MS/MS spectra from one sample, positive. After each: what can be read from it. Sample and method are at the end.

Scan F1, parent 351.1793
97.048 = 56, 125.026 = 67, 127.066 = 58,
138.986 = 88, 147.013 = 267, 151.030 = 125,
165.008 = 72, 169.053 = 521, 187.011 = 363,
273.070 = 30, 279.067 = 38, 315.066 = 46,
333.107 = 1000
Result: Composition C19H27O6+; not identified further. A better scan would help confirm this. Some main peaks are unassigned, so the spectrum may be mixed. It comes off at 460 s.

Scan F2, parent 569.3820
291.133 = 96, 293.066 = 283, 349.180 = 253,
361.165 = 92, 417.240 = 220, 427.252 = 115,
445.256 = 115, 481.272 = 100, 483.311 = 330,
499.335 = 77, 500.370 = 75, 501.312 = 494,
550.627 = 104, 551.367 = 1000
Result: Fragments: 483.311 C30H43O5+, 445.256 C26H37O6+, 361.165 C20H25O6+. Best ion formula, uncertain: C35H53O6+. It comes off at 458 s.

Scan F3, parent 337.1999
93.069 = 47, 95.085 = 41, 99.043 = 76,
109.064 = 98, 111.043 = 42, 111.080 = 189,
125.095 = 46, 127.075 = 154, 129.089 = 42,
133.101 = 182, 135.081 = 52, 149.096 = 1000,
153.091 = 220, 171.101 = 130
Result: Best ion formula, uncertain: C19H29O5+. This spectrum alone may not be enough to confirm it. It comes off at 466 s.

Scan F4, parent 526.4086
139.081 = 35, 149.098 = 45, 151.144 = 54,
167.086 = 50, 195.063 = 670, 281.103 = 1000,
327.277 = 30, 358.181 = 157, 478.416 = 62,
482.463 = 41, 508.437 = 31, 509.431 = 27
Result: Composition C30H56NO6+; not identified further. A better scan would help confirm this. It comes off at 471 s.

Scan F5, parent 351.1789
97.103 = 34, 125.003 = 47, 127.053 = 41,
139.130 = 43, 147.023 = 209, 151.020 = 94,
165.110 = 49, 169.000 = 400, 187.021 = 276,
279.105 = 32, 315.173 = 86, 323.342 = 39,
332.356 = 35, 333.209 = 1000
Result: Composition C19H27O6+; not identified further. A better scan would help confirm this. Some main peaks are unassigned, so the spectrum may be mixed. It comes off at 470 s.

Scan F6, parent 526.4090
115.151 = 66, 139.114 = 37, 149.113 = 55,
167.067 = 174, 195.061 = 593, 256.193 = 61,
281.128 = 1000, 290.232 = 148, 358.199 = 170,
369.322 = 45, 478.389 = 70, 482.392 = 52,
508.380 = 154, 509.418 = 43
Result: Composition C30H56NO6+; not identified further. A better scan would help confirm this. It comes off at 462 s.

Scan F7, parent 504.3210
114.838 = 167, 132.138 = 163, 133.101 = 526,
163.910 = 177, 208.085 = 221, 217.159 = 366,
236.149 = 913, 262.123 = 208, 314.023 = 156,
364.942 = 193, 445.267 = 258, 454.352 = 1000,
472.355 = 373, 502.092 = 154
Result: By mass alone: 133.101 C10H13+, 132.138 C7H18NO+. No formula scored well. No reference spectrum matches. It comes off at 458 s.

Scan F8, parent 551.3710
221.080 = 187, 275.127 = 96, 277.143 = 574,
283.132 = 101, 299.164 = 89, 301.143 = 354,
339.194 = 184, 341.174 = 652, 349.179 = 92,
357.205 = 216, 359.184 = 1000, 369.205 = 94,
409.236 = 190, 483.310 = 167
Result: Mass differences fit C5H8 to 483.310. Fragments: 359.184 C21H27O5+, 341.174 C21H25O4+, 277.143 C16H21O4+. C35H51O5+; most likely C35H50O5 as [M+H]+. No structure assigned. It comes off at 464 s.

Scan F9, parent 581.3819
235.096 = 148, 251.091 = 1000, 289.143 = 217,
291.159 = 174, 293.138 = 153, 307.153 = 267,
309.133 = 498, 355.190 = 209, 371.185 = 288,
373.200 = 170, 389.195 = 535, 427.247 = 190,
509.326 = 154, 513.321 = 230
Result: Mass differences fit C5H8 to 513.321. Assigned ions: 389.195 C22H29O6+, 251.091 C13H15O5+. Best ion formula, uncertain: C36H53O6+. It comes off at 466 s.

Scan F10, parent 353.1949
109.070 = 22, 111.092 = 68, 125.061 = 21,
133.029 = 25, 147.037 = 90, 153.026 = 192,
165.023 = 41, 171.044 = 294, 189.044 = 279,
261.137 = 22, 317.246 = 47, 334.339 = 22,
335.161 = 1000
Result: Composition C19H29O6+; not identified further. A better scan would help confirm this. Some main peaks are unassigned, so the spectrum may be mixed. It comes off at 470 s.

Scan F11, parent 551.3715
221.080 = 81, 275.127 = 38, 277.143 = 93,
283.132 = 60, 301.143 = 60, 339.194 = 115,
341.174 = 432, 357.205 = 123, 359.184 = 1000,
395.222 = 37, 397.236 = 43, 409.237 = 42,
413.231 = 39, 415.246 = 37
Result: Assigned ions: 359.184 C21H27O5+, 341.174 C21H25O4+. C35H51O5+; most likely C35H50O5 as [M+H]+. No structure assigned. Likely class: Prenol lipids. It comes off at 472 s.

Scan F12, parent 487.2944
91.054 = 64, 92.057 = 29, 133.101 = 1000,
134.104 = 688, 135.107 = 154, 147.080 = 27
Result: Ranked ion formulas (unconfirmed): C31H39N2O3+, score 0.62. If right, neutral C31H38N2O3, [M+H]+. If C31H39N2O3+: main product ions: 133.101 C10H13+, 91.054 C7H7+. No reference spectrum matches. It comes off at 471 s.

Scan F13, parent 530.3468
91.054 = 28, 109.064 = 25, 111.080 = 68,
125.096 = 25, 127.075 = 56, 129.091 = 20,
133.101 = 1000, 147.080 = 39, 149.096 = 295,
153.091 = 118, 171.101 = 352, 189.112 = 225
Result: Fragments: 171.101 C9H15O3+, 133.101 C10H13+. C31H48NO6+; most likely C31H44O6 as [M+NH4]+. No structure assigned. It comes off at 459 s.

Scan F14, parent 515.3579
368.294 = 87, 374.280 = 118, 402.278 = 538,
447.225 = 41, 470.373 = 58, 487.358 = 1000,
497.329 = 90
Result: Composition C29H47N4O4+; not identified further. A better scan would help confirm this. It comes off at 468 s.

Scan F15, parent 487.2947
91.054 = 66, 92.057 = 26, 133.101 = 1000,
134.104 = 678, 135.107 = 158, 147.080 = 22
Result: By mass alone: 133.101 C10H13+, 91.054 C7H7+. Ranked ion formulas (unconfirmed): C31H39N2O3+, score 0.22. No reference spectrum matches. It comes off at 462 s.

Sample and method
Source given for the study: soil microbial community
Acquired on: LTQ Orbitrap Velos Pro
Method: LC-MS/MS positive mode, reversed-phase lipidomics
Material: arid grassland soil
Treatment: rewetting with water to 19% gravimetric water
Time: 180 min after wet-up
Study: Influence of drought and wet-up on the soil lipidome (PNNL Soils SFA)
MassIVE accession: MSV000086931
